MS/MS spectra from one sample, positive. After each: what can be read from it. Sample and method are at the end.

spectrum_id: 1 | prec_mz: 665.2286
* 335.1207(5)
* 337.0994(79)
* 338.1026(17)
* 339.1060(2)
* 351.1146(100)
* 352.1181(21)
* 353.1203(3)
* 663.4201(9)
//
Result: Ranked ion formulas (unconfirmed): C28H41O18+ (score 0.33, explains 92%). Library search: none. RT = 6.0 min

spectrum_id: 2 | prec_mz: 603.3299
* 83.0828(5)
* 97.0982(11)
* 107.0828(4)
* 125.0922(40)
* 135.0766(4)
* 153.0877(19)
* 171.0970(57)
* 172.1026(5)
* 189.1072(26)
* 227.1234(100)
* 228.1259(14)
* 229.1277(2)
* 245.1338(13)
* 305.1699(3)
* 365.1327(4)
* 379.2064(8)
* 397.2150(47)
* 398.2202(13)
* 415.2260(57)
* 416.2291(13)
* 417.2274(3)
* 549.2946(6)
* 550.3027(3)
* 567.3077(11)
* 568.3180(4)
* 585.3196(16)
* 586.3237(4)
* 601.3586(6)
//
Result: Losses from the precursor: H2O to 585.3196, 2 H2O to 567.3077. No confident formula. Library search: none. RT = 5.5 min

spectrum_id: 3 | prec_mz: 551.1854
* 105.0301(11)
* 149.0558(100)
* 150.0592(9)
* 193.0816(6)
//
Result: Best ion formula, uncertain: C30H31O10+. A better scan would help confirm this. Much of the strong signal is not assigned to this ion. RT = 6.3 min

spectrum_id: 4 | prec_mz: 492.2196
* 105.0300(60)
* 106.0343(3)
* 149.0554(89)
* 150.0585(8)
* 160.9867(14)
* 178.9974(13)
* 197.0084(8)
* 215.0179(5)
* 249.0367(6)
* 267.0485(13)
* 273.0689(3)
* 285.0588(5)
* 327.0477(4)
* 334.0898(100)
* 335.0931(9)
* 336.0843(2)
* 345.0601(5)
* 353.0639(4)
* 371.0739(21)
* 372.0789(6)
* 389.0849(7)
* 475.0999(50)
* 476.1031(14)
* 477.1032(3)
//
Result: Best ion formula, uncertain: C25H34NO9+. Another ion of the same compound would help confirm this. Much of the strong signal is not assigned to this ion. RT = 5.8 min

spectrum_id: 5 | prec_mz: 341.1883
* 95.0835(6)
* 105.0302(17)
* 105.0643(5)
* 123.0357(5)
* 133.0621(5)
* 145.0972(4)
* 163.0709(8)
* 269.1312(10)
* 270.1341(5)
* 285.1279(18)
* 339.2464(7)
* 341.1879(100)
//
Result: Losses from the precursor: C4H8 to 285.1279. Low-mass fragments fit 105.0643 C3H9N2O2+. No confident formula. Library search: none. RT = 5.6 min

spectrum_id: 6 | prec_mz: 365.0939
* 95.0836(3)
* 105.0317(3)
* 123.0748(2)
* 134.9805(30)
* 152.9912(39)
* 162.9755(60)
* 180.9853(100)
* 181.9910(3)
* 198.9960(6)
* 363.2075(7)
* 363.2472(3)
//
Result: Ranked ion formulas (unconfirmed): C14H18N2NaO8+ (score 0.11, explains 90%). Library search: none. RT = 5.5 min

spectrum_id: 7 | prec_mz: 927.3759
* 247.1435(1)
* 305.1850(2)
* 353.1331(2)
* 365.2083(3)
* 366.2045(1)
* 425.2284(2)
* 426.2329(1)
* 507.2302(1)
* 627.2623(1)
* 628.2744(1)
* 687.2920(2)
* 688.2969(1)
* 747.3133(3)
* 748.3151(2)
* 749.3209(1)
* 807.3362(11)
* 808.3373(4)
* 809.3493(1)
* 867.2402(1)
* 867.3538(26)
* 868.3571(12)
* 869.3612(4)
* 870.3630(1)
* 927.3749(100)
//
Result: Losses from the precursor: C2H4O2 to 867.3538, C6H12O6 to 747.3133. No confident formula. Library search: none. RT = 5.5 min

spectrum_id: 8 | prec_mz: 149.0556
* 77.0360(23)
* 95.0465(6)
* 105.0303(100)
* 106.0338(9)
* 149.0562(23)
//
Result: Ranked ion formulas (unconfirmed): C4H9N2O4+ (score 0.64, explains 82%). If right, neutral C4H8N2O4, [M+H]+. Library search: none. RT = 5.7 min

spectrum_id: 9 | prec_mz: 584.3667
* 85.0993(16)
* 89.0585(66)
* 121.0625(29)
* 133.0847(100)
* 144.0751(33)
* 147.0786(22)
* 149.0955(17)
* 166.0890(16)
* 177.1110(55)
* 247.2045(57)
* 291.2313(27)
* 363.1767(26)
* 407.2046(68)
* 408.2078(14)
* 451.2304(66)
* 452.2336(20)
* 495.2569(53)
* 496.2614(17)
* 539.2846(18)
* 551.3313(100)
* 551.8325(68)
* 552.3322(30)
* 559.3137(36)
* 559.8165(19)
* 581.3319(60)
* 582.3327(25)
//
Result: Low-mass fragments fit 144.0751 C5H10N3O2+, 89.0585 C4H9O2+. Possible markers: 89.0585 (polyethylene glycol unit). No confident formula. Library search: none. RT = 6.5 min

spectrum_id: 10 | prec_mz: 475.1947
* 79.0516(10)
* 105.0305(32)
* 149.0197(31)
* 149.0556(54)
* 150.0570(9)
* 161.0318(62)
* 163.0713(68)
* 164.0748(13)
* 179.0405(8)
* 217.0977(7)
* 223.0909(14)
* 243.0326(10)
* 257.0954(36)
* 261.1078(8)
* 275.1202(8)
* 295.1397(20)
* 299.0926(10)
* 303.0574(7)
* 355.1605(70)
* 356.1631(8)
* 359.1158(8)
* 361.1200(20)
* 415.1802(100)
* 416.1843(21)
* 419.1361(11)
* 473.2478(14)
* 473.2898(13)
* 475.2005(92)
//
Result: Best ion formula, uncertain: C25H31O9+. Another ion of the same compound would help confirm this. Much of the strong signal is not assigned to this ion. RT = 5.4 min

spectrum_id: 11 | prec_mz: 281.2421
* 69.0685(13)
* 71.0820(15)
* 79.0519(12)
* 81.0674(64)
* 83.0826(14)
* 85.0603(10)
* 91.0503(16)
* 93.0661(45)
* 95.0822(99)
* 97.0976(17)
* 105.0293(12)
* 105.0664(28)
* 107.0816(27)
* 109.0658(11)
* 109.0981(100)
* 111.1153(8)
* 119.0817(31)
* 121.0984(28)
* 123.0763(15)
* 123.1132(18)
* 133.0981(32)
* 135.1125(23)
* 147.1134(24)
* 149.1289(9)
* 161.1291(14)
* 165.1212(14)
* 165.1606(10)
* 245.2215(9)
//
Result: Low-mass fragments fit 69.0685 C5H9+. No confident formula. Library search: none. RT = 5.8 min

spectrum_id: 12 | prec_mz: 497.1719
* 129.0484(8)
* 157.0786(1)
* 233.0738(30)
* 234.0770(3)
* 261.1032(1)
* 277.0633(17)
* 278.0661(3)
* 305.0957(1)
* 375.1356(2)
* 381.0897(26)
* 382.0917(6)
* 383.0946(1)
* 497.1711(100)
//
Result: Best ion formula, uncertain: C23H29O12+. The call may need more than this one scan. RT = 5.4 min

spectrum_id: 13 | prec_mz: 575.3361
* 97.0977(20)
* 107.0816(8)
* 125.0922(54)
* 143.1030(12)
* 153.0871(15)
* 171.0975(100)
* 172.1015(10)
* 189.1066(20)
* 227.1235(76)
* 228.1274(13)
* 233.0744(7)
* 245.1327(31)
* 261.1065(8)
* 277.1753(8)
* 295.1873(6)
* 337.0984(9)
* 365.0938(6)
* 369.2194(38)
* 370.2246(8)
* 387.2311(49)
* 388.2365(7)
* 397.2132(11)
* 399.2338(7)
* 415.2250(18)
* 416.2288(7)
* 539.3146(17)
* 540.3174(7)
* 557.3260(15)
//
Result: Losses from the precursor: H2O to 557.3260, 2 H2O to 539.3146. No confident formula. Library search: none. RT = 5.4 min

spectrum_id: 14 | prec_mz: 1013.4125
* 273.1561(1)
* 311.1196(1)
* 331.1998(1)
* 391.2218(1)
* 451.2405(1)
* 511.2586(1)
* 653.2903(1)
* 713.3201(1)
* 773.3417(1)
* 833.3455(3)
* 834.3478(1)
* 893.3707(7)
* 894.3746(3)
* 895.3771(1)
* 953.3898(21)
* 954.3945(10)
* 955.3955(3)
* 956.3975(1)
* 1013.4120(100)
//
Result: Losses from the precursor: C2H4O2 to 953.3898, C6H12O6 to 833.3455. No confident formula. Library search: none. RT = 5.7 min

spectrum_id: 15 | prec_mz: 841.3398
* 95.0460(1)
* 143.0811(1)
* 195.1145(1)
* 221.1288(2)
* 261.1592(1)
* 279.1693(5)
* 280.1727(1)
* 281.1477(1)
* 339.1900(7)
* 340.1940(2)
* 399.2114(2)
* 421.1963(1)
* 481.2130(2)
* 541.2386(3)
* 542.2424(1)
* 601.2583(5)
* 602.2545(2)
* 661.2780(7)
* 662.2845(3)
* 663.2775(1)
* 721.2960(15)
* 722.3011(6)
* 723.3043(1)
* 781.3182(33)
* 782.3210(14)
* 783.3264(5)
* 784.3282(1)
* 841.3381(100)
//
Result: Losses from the precursor: C2H4O2 to 781.3182, C6H12O6 to 661.2780. No confident formula. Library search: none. RT = 5.4 min

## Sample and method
Organism or sample type: Homo sapiens
Acquired on: maXis
This injection: clinical group: pregnant; material: rectal swab; treatment: after probiotic supplement; method: C18 RP-UHPLC, positive, Bruker maXis Impact
Dataset: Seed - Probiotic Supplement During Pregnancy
